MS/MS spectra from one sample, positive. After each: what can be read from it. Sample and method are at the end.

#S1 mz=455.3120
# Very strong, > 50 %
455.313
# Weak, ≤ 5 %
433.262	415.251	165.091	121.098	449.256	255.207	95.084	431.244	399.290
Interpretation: Ion formula C27H44NaO4+; adduct and structure open. This ion alone may not settle the call. RT 414 s.

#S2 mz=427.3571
# Very strong, > 50 %
165.090 [C10H13O2+]
# Medium, 5–20 %
166.094	137.095 [C9H13O+]	109.102	355.215	311.298	95.081	205.118	191.104	189.120
Interpretation: C29H47O2+; most likely C29H46O2 as [M+H]+. No structure assigned. This scan alone may not settle the call. Estimated probability 0.72. RT 429 s.

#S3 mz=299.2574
# Very strong, > 50 %
141.126 [C9H17O+]	81.069 [C6H9+]	95.084 [C7H11+]	123.116 [C9H15+]	109.101 [C8H13+]
# Strong, 20–50 %
107.085 [C8H11+]	133.101 [C10H13+]	71.085 [C5H11+]	147.115 [C11H15+]
# Medium, 5–20 %
121.100 [C9H13+]	245.226 [C18H29+ (loss of 3 H2O)]	253.252 [C17H33O+ (loss of CH2O2)]	79.053	97.100 [C7H13+]	235.240	169.157 [C11H21O+]	83.085 [C6H11+]	137.131 [C10H17+]
Interpretation: Tentatively 10-Oxooctadecanoic acid, CCCCCCCCC(=O)CCCCCCCCC(=O)O (C18H34O3, [M+H]+). Likely class: Fatty Acyls. Estimated probability 0.65. RT 430 s.
Candidates for C18H34O3 [M+H]+, with the chance of each: 0.65 10-Oxooctadecanoic acid, CCCCCCCCC(=O)CCCCCCCCC(=O)O; 0.35 not listed

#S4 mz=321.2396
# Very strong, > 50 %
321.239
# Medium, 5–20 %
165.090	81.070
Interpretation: Tentative composition C18H34NaO3+. This scan alone may not settle the call. RT 432 s.

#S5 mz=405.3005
# Very strong, > 50 %
151.074 [C9H11O2+]
# Medium, 5–20 %
191.106 [C12H15O2+]	152.078
# Weak, ≤ 5 %
177.091	123.078
Interpretation: [M+H]+ of C25H40O4; probably 11'-Carboxy-gamma-chromanol, Cc1c(O)cc2c(c1C)OC(C)(CCCC(C)CCCC(C)CCC(=O)O)CC2 or a near isomer. Estimated probability 0.71. RT 445 s.
Candidates for C25H40O4 [M+H]+, with the chance of each: 0.71 11'-Carboxy-gamma-chromanol, Cc1c(O)cc2c(c1C)OC(C)(CCCC(C)CCCC(C)CCC(=O)O)CC2; 0.29 not listed

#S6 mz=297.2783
# Very strong, > 50 %
121.101 [C9H13+]	135.116 [C10H15+]	95.084	107.084 [C8H11+]	97.100 [C7H13+]	93.070 [C7H9+]
# Strong, 20–50 %
149.132 [C11H17+]	69.069 [C5H9+]	97.063	109.100 [C8H13+]	83.085 [C6H11+]	81.069 [C6H9+]	247.242 [C18H31+ (loss of CH6O2)]	79.052	111.080 [C7H11O+]	177.162	265.250
# Medium, 5–20 %
163.147 [C12H19+]
Interpretation: C19H37O2+; most likely C19H36O2 as [M+H]+. No structure assigned. Likely class: Fatty Acyls. Estimated probability 0.83. RT 476 s.

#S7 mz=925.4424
# Very strong, > 50 %
925.441 [C44H70NaO19+ (precursor)]
# Medium, 5–20 %
483.220
# Weak, ≤ 5 %
465.210 [C24H33O9+]	197.081 [C10H13O4+]	219.062 [C10H12NaO4+]	267.123	307.114 [C14H20NaO6+]	837.388	484.224	395.170 [C20H27O8+]	922.010	377.155 [C18H26NaO7+]	109.027	466.213	838.388 [C40H63NaO17+•]	181.083 [C8H14NaO3+]	268.125	289.107 [C16H17O5+]
Interpretation: [M+Na]+ of C44H70O19; a weak lead is CC(C)C(=O)OCC1OC(OC2C(COC(=O)C(C)C)OC(OC(=O)C(C)C)C(OC(=O)C(C)C)C2OC(=O)C(C)C)C(OC(=O)C(C)C)C(OC(=O)C(C)C)C1OC(=O)C(C)C or something close to it. Estimated probability 0.51. RT 528 s.
Candidates for C44H70O19 [M+Na]+, with the chance of each: 0.24 CC(C)C(=O)OCC1OC(OC2(COC(=O)C(C)C)OC(COC(=O)C(C)C)C(OC(=O)C(C)C)C2OC(=O)C(C)C)C(OC(=O)C(C)C)C(OC(=O)C(C)C)C1OC(=O)C(C)C; 0.11 CCCC(=O)OCC1OC(OC2C(COC(=O)CCC)OC(COC(=O)CCC)(OC(=O)CCC)C2OC(=O)CCC)C(OC(=O)CCC)C(OC(=O)CCC)C1OC(=O)CCC; 0.08 CC(C)C(=O)OCC1OC(OC2C(COC(=O)C(C)C)OC(OC(=O)C(C)C)C(OC(=O)C(C)C)C2OC(=O)C(C)C)C(OC(=O)C(C)C)C(OC(=O)C(C)C)C1OC(=O)C(C)C; 0.07 CC(C)C(=O)OCC1OC(OC2OC(COC(=O)C(C)C)C(OC(=O)C(C)C)C(OC(=O)C(C)C)C2OC(=O)C(C)C)C(OC(=O)C(C)C)C(OC(=O)C(C)C)C1OC(=O)C(C)C; 0.07 CCCC(=O)OCC1OC(OC2(COC(=O)CCC)OC(COC(=O)CCC)C(OC(=O)CCC)C2OC(=O)CCC)C(OC(=O)CCC)C(OC(=O)CCC)C1OC(=O)CCC; 0.43 not listed

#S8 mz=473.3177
# Very strong, > 50 %
361.193 [C21H30O3P+]
# Strong, 20–50 %
305.132	249.066 [C13H14O3P+]
# Medium, 5–20 %
362.196	417.256	306.130	418.263	363.173	184.887
# Weak, ≤ 5 %
251.047	471.331
Interpretation: C29H46O3P+; most likely C29H45O3P as [M+H]+. No structure assigned. This scan alone may not settle the call. Estimated probability 0.85. RT 542 s.
Candidates for C29H45O3P [M+H]+, with the chance of each: 0.24 bis(2,4-ditert-butylphenyl) methyl phosphite, COP(Oc1ccc(C(C)(C)C)cc1C(C)(C)C)Oc1ccc(C(C)(C)C)cc1C(C)(C)C; 0.07 CC(C)(C)c1ccc(OP(C)(=O)Oc2ccc(C(C)(C)C)cc2C(C)(C)C)c(C(C)(C)C)c1; 0.03 Cc1cc(C(C)(C)C)c(OP(O)Oc2ccc(C(C)(C)C)cc2C(C)(C)C)c(C(C)(C)C)c1; 0.66 not listed

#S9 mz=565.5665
# Very strong, > 50 %
310.310 [C20H40NO+]	282.279
# Medium, 5–20 %
299.305 [C18H39N2O+]	311.314	327.336 [C20H43N2O+]	309.326 [C20H41N2+]	281.295 [C18H37N2+]	283.281	328.340	565.568 [C36H73N2O2+ (precursor)]
# Weak, ≤ 5 %
300.308
Interpretation: Tentative composition C36H73N2O2+. The call may need more than this one scan. Estimated probability 0.83. RT 571 s.
Candidates for C36H72N2O2 [M+H]+, with the chance of each: 0.11 N-[2-(hexadecanoylamino)ethyl]octadecanamide, CCCCCCCCCCCCCCCCCC(=O)NCCNC(=O)CCCCCCCCCCCCCCC; 0.05 CCCCCCCCCCCCCCCC(=O)NCCN(CC)C(=O)CCCCCCCCCCCCCCC (in silico); 0.84 not listed

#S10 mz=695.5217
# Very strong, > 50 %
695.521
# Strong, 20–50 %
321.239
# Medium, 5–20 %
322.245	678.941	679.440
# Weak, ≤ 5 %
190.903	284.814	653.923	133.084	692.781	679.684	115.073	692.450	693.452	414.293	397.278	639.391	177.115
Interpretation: Ion formula C42H72NaO6+; adduct and structure open. This ion alone may not settle the call. RT 577 s.

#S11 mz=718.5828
# Very strong, > 50 %
538.519 [C34H68NO3+]
# Strong, 20–50 %
539.521	556.528 [C34H70NO4+]	284.294 [C18H38NO+]	715.712	715.962
# Medium, 5–20 %
716.211	272.257 [C16H34NO2+]	715.465	557.533	540.529	520.512	716.468	716.812	266.285	285.297
# Weak, ≤ 5 %
267.289	701.206
Interpretation: Probably HexCer 34:0;O3, C40H79NO9, as [M+H]+. Estimated probability 0.75. RT 582 s.

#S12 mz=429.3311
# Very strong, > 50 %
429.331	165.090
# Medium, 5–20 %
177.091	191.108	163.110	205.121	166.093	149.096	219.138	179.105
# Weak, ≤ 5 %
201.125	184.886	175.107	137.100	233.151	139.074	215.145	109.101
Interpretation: Tentative formulas, best first: C23H45N2O5+, score 0.21. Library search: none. RT 584 s.

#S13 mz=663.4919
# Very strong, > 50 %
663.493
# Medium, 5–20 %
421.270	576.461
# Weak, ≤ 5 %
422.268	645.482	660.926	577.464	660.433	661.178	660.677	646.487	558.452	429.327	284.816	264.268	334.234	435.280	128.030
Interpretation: Ion formula C36H68N2NaO7+; adduct and structure open. This scan alone may not settle the call. RT 589 s.

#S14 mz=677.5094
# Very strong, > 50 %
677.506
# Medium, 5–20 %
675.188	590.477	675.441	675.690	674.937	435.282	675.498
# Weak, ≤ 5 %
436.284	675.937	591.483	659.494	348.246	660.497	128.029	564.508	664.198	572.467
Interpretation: Tentative composition C37H70N2NaO7+. This scan alone may not settle the call. RT 604 s.

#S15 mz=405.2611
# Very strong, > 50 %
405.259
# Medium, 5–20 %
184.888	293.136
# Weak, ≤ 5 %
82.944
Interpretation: Ion formula C22H38NaO5+; adduct and structure open. This ion alone may not settle the call. RT 607 s.

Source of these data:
Source: Homo sapiens
Acquired on: maXis
Preparation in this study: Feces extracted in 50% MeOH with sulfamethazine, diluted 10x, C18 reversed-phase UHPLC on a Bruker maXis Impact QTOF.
Extract: 50% methanol
Material: feces
Clinical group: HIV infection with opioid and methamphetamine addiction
Method: C18 RP-UHPLC, Bruker maXis Impact
Treatment: no buffer
Project: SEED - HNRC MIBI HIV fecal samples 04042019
